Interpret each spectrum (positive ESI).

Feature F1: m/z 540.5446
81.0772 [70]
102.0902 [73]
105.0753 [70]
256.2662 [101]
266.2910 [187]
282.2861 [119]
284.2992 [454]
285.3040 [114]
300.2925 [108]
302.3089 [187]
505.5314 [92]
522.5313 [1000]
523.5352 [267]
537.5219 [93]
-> Formula: undetermined. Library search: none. Observed at 562 s.

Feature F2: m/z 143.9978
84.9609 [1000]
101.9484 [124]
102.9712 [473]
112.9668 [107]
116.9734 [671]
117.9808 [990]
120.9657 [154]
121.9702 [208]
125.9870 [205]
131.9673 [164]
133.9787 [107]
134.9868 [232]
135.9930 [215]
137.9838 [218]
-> Reads as inorganic or metal-containing ion. Observed at 622 s.

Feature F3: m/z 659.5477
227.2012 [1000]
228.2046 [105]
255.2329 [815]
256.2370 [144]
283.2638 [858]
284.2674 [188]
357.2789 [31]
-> Tentative formulas, best first: C38H75O8+ 0.80; C37H76N2O5P+ 0.10. If right, neutral C38H74O8, [M+H]+. If C38H75O8+: assigned ions: 283.2638 C18H35O2+, 255.2329 C16H31O2+, 227.2012 C14H27O2+. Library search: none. Observed at 547 s.

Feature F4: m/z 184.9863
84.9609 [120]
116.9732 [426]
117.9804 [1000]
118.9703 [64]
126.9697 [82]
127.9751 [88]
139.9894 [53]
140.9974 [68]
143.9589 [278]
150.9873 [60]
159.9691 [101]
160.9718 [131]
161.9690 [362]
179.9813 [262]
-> Reads as inorganic or metal-containing ion. Observed at 622 s.

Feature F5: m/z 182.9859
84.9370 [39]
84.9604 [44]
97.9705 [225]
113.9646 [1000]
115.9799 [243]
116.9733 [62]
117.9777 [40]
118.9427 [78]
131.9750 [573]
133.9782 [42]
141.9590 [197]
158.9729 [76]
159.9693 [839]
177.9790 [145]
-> Reads as inorganic or metal-containing ion. Observed at 623 s.

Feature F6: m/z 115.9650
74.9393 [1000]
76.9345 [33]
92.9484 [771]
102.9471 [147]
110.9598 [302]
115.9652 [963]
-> Reads as inorganic or metal-containing ion. Observed at 616 s.

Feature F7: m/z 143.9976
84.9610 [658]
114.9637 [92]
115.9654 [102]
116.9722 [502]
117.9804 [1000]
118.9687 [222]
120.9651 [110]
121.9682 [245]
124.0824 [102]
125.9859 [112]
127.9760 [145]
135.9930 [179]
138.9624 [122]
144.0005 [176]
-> Reads as inorganic or metal-containing ion. Observed at 621 s.

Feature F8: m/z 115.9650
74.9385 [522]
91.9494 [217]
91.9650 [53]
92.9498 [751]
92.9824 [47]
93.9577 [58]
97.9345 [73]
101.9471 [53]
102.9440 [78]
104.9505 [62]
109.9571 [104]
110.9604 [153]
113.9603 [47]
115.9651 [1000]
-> Reads as inorganic or metal-containing ion. Observed at 619 s.

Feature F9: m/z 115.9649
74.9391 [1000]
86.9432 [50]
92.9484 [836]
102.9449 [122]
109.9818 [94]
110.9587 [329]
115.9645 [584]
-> Reads as inorganic or metal-containing ion. Observed at 615 s.

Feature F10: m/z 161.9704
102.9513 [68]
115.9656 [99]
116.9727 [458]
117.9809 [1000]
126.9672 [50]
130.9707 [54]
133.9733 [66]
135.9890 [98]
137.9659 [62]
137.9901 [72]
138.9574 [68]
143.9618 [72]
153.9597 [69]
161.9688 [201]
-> Reads as inorganic or metal-containing ion. Observed at 617 s.

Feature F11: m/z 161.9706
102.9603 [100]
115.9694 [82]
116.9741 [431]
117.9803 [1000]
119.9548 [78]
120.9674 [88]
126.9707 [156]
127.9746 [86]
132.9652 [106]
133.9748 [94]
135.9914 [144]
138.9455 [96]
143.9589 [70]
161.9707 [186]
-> Reads as inorganic or metal-containing ion. Observed at 618 s.

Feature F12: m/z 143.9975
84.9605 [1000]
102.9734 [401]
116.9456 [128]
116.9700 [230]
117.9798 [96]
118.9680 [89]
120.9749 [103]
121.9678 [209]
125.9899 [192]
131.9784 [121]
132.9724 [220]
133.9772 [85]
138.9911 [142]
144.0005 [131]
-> Reads as inorganic or metal-containing ion. Observed at 623 s.

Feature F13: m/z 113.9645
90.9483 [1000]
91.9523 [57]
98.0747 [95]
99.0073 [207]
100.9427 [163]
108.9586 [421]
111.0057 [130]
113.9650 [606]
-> Reads as inorganic or metal-containing ion. Observed at 623 s.

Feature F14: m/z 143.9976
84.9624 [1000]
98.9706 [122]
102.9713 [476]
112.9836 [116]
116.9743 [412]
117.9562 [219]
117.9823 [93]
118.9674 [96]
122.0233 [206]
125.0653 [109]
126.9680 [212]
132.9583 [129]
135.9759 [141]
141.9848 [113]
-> Reads as inorganic or metal-containing ion. Observed at 622 s.

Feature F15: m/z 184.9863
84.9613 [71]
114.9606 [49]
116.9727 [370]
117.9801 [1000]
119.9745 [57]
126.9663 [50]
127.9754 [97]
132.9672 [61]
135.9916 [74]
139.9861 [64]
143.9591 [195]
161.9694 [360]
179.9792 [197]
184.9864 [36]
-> Reads as inorganic or metal-containing ion. Observed at 621 s.

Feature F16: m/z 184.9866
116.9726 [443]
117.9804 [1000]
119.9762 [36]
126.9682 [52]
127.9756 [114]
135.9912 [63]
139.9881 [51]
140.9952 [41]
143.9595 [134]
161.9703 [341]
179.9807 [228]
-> Reads as inorganic or metal-containing ion. Observed at 617 s.

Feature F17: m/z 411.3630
81.0715 [42]
83.0869 [212] = C6H11+
97.0669 [61]
97.1027 [47]
109.0662 [88] = C7H9O+
119.0856 [25] = C9H11+
123.0809 [50] = C8H11O+
123.1184 [25] = C9H15+
139.1499 [33]
149.0984 [38]
161.0973 [22] = C11H13O+
175.1124 [43] = C12H15O+
409.3608 [22]
411.3646 [1000]
-> Tentative composition C29H47O+. Observed at 545 s.
Chance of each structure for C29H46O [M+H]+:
0.10 Stigmasta-4,22-dien-3-one, CCC(C=CC(C)C1CCC2C3CCC4=CC(=O)CCC4(C)C3CCC12C)C(C)C
0.07 CC=C(CCC(C)C1CCC2C3CCC4=C(C)C(=O)CC4(C)C3CCC12C)C(C)C
0.06 Stigmasta-4,6-dien-3-one, CCC(CCC(C)C1CCC2C3C=CC4=CC(=O)CCC4(C)C3CCC12C)C(C)C
0.05 CC(C)=C(C)CCC(C)C1CCC2C3C(C)CC4=CC(=O)CCC4(C)C3CCC12C
0.04 C=C(C)C(C)(C)CCC(C)C1CCC2C3CCC4=CC(=O)CCC4(C)C3CCC12C
0.68 other

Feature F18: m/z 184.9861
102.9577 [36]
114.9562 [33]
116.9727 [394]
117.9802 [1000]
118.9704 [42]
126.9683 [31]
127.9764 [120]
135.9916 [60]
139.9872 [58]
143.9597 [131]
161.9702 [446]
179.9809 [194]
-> Reads as inorganic or metal-containing ion. Observed at 616 s.

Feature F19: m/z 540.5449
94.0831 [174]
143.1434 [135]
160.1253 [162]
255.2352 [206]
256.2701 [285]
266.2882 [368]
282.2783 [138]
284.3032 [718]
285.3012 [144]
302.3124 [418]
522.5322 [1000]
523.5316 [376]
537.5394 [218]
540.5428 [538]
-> Formula: undetermined. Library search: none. Observed at 563 s.

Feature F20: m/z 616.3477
89.0591 [50]
126.0903 [49]
171.0057 [112] = C3H8O6P+
243.0273 [207] = C6H12O8P+
268.0605 [68] = C8H15NO7P+
282.8128 [56]
286.0710 [1000] = C8H17NO8P+
287.0720 [95]
313.2748 [143] = C19H37O3+
440.2574 [52]
537.2946 [74]
597.4091 [48]
613.3471 [51]
616.3502 [65] = C27H55NO12P+ precursor
-> C27H55NO12P+; most likely C27H54NO12P as [M+H]+. No structure assigned. Observed at 607 s.

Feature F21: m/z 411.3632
81.0720 [78]
83.0870 [289]
91.0552 [32] = C7H7+
97.0657 [199] = C6H9O+
97.1016 [52] = C7H13+
107.0863 [42] = C8H11+
109.0644 [101] = C7H9O+
123.1176 [32] = C9H15+
139.1496 [38] = C10H19+
161.1004 [29]
163.1114 [31]
175.1120 [43] = C12H15O+
275.2722 [33]
411.3630 [1000] = C29H47O+ precursor
-> C29H47O+; most likely C29H46O as [M+H]+. No structure assigned. Class: Steroids and steroid derivatives. This scan alone may not settle the call. Observed at 547 s.
Chance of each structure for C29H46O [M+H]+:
0.37 Stigmasta-4,22-dien-3-one, CCC(C=CC(C)C1CCC2C3CCC4=CC(=O)CCC4(C)C3CCC12C)C(C)C
0.63 other

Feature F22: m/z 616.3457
86.0617 [84]
109.0273 [122]
127.0408 [60]
164.9182 [54]
206.9628 [82]
225.0262 [93] = C6H9O9+
226.9473 [54]
229.1538 [57]
243.0350 [220]
286.0689 [1000] = C8H17NO8P+
287.0711 [104]
313.2778 [90]
318.2673 [59]
613.4252 [55]
-> C27H55NO12P+; most likely C27H54NO12P as [M+H]+. No structure assigned. This scan alone may not settle the call. Observed at 608 s.

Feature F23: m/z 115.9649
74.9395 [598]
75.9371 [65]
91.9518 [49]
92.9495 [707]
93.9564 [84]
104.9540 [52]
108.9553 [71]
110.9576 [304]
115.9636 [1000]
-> Reads as inorganic or metal-containing ion. Observed at 621 s.

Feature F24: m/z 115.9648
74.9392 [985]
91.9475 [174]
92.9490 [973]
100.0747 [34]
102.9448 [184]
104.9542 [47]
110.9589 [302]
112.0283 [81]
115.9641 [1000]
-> Reads as inorganic or metal-containing ion. Observed at 620 s.

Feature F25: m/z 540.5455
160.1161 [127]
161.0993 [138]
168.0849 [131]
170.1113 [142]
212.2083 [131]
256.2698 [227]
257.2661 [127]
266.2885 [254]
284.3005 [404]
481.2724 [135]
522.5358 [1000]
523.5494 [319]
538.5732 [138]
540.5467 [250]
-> Precursor loses H2O to 522.5358. Formula: undetermined. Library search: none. Observed at 564 s.

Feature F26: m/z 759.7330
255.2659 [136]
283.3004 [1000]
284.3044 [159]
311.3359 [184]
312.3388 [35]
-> Tentative formulas, best first: C49H95N2O3+ 0.09. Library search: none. Observed at 602 s.

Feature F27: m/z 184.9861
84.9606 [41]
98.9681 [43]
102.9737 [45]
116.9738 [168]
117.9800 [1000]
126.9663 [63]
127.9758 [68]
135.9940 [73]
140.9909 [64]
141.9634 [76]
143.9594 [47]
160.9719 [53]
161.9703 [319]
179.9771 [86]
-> Reads as inorganic or metal-containing ion. Observed at 622 s.

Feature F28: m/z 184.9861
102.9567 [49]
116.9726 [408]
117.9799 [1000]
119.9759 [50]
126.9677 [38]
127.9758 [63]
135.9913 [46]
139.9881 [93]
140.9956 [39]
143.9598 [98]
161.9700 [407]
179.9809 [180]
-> Reads as inorganic or metal-containing ion. Observed at 616 s.

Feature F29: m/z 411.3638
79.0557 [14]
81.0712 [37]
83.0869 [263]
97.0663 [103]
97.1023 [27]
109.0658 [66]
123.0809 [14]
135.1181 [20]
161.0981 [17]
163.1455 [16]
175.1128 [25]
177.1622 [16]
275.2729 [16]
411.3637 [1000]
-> The ion is C29H47O+. This scan alone may not settle the call. Observed at 546 s.

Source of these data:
Organism or sample type: Homo sapiens
MS platform: maXis
Study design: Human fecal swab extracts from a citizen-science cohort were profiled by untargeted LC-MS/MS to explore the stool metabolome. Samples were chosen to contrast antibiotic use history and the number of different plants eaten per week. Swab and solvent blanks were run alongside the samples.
Material: feces (swab extract)
Extract: 90% ethanol
Data set: AMG 500 09202016
Tags: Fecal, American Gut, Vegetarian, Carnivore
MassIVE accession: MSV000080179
